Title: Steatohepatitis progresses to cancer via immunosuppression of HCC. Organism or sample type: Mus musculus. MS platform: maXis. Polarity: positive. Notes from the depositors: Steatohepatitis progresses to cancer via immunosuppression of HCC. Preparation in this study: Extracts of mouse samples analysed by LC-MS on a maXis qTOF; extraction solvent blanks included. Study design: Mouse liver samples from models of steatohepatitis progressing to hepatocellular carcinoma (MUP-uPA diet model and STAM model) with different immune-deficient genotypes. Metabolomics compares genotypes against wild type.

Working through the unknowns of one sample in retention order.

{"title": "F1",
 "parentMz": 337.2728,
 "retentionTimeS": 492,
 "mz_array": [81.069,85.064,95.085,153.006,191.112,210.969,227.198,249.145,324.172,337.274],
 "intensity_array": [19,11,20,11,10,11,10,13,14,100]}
Tentative composition C21H37O3+.

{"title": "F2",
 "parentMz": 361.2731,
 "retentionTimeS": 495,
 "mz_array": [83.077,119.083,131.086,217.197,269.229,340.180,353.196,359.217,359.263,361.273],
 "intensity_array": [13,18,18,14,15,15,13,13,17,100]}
Tentative composition C23H37O3+. Much of the strong signal is not assigned to this ion.

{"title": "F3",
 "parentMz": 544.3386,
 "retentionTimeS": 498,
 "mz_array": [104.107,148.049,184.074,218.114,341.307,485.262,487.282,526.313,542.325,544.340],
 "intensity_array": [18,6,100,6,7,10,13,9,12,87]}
C28H51NO7P+; most likely C28H50NO7P as [M+H]+. No structure assigned.
